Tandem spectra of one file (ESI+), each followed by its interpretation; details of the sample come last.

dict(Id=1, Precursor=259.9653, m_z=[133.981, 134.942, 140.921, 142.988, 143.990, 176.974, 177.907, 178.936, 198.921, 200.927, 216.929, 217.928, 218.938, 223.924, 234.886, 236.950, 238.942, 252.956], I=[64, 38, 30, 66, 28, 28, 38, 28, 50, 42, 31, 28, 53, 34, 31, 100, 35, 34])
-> Likely inorganic or metal-containing ion. Retention 151 s.

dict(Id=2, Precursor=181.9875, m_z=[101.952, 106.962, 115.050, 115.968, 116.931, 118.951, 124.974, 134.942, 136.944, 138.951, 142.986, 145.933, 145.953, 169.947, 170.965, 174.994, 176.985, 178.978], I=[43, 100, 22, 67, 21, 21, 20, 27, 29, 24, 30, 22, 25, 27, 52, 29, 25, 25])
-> Likely inorganic or metal-containing ion. Retention 158 s.

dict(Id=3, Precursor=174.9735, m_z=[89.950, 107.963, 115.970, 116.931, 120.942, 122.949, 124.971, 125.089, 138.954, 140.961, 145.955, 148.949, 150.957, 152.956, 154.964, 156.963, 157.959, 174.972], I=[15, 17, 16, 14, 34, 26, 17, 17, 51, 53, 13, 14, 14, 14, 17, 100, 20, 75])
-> Likely inorganic or metal-containing ion. Retention 153 s.

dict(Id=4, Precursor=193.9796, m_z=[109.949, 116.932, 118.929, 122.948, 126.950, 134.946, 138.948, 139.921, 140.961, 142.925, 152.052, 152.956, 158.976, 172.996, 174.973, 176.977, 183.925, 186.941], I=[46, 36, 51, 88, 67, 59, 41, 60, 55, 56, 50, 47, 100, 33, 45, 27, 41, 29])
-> Likely inorganic or metal-containing ion. Retention 146 s.

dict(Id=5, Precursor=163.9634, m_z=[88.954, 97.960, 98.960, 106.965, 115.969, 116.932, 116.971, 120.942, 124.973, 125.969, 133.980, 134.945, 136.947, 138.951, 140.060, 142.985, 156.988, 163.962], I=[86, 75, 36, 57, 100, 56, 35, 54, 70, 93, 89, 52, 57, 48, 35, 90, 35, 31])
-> Likely inorganic or metal-containing ion. Retention 168 s.

dict(Id=6, Precursor=150.1286, m_z=[88.952, 91.065, 94.065, 103.053, 106.067, 106.110, 107.069, 116.932, 120.085, 120.941, 121.090, 134.098, 134.940, 135.067, 135.105, 136.107, 150.128], I=[17, 12, 15, 18, 15, 9, 9, 11, 23, 15, 11, 74, 11, 10, 100, 27, 25], ion=["", "", "C6H8N+", "", "C7H8N+", "", "", "", "", "", "", "C9H12N+", "", "", "C9H13N+•", "", "C10H16N+ precursor"])
-> Ion formula C10H16N+; adduct and structure open. This scan alone may not settle the call. Retention 166 s.

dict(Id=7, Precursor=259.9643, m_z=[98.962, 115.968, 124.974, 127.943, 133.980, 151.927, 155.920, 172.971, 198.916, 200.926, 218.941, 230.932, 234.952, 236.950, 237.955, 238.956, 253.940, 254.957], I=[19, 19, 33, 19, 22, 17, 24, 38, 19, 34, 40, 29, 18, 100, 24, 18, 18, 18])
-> Likely inorganic or metal-containing ion. Retention 155 s.

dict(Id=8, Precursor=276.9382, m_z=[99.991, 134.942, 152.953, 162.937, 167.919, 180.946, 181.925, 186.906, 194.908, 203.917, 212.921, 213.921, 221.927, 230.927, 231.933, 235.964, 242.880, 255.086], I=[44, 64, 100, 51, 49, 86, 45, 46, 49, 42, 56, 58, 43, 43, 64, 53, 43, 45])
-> Likely inorganic or metal-containing ion. Retention 169 s.

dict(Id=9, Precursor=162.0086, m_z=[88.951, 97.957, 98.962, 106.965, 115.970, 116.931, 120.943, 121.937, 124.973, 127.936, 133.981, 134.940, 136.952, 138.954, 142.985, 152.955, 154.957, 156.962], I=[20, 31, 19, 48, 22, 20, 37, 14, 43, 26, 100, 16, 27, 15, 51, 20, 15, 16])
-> Likely inorganic or metal-containing ion. Retention 166 s.

dict(Id=10, Precursor=150.1289, m_z=[91.051, 93.070, 95.071, 101.961, 116.937, 119.066, 120.081, 121.084, 122.102, 134.097, 134.942, 135.106, 135.148, 136.107, 148.110], I=[12, 16, 14, 10, 18, 11, 12, 13, 16, 65, 15, 100, 4, 10, 15], ion=["", "C7H9+", "", "", "", "", "C8H10N+", "", "", "C9H12N+", "", "C9H13N+•", "", "", ""])
-> Ion formula C10H16N+; adduct and structure open. This scan alone may not settle the call. Retention 163 s.

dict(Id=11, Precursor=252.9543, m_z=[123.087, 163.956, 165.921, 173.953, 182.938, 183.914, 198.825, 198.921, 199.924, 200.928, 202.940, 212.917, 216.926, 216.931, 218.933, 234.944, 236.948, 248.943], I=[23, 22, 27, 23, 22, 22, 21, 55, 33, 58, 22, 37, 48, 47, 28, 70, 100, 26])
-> Likely inorganic or metal-containing ion. Retention 147 s.

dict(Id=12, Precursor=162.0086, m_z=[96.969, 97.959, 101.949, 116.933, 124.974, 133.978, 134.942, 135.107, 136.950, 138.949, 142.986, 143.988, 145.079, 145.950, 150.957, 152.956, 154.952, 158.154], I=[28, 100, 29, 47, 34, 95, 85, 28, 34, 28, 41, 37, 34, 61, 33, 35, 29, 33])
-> Likely inorganic or metal-containing ion. Retention 170 s.

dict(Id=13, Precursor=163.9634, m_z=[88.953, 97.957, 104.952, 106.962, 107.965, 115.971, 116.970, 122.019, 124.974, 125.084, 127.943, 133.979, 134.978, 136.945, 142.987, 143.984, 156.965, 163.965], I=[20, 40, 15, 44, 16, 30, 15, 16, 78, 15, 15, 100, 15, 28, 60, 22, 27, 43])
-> Likely inorganic or metal-containing ion. Retention 169 s.

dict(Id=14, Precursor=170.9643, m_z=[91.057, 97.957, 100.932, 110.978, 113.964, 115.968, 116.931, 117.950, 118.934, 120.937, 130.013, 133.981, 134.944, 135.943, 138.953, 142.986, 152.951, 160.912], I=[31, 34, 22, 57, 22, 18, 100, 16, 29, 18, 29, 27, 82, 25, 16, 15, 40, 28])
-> Likely inorganic or metal-containing ion. Retention 158 s.

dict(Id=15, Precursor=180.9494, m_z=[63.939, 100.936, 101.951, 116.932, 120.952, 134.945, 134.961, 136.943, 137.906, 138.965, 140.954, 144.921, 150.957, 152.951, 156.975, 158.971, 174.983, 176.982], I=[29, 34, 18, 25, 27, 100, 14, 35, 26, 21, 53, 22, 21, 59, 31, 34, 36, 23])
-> Likely inorganic or metal-containing ion. Retention 165 s.

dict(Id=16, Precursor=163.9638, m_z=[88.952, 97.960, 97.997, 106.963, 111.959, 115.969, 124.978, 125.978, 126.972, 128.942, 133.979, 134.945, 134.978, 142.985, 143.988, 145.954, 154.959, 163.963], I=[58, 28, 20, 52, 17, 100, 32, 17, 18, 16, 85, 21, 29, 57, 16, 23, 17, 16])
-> Likely inorganic or metal-containing ion. Retention 170 s.

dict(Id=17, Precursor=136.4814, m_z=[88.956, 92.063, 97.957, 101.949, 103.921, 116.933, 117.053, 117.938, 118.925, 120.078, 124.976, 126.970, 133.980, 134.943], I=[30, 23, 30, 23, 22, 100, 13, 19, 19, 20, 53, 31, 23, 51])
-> Likely inorganic or metal-containing ion. This scan alone may not settle the call. Retention 144 s.

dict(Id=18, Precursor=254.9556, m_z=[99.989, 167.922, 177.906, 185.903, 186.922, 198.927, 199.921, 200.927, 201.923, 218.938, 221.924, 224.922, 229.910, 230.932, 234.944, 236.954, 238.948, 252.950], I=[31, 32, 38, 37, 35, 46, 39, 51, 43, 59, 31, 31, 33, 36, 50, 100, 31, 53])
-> Likely inorganic or metal-containing ion. Retention 145 s.

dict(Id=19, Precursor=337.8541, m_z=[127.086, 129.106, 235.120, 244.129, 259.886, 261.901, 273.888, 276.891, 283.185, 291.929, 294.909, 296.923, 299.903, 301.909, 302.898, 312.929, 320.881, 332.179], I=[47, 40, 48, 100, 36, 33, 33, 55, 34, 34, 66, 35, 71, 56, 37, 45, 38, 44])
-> Likely inorganic or metal-containing ion. Retention 155 s.

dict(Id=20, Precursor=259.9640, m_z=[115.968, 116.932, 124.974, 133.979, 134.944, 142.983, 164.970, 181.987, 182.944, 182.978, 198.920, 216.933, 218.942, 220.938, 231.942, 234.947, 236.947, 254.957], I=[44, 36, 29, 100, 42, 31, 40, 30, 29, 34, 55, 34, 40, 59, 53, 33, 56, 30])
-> Likely inorganic or metal-containing ion. Retention 148 s.

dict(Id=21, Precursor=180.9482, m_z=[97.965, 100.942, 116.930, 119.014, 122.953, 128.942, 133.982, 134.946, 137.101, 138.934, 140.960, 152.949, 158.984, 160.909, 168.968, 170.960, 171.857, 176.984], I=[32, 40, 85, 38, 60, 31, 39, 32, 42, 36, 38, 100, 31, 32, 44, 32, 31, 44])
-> Likely inorganic or metal-containing ion. Retention 169 s.

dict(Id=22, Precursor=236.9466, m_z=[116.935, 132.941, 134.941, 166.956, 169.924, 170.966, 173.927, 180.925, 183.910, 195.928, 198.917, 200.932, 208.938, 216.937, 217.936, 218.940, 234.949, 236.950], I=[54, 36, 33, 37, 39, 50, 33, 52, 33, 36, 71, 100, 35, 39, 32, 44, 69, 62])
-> Likely inorganic or metal-containing ion. Retention 150 s.

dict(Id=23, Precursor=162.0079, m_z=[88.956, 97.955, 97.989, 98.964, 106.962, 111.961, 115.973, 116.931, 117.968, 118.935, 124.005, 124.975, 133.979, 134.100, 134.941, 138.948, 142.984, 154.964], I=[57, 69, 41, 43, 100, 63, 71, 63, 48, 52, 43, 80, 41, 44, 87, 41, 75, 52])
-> Likely inorganic or metal-containing ion. Retention 165 s.

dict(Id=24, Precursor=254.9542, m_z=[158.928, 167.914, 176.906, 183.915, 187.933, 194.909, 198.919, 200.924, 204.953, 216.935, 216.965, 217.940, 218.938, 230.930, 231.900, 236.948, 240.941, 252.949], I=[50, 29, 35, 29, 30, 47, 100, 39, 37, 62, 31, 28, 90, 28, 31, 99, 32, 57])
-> Likely inorganic or metal-containing ion. Retention 149 s.

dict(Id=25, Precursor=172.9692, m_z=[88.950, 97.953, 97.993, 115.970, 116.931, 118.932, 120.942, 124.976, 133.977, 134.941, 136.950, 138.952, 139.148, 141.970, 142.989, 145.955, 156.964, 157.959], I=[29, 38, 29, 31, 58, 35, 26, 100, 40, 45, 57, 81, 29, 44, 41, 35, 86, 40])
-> Likely inorganic or metal-containing ion. Retention 161 s.

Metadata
Species: Homo sapiens
Acquired on: maXis
Preparation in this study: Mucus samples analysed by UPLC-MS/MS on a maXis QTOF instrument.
Study design: Mucus samples from cystic fibrosis patients (paired lung and sinus), non-CF sinusitis patients and healthy controls were profiled by LC-MS/MS. The design allows comparing sample site (lung vs sinus) within patients.
Run details: material: lung mucus (sputum)
Dataset: CF sinusitis samples
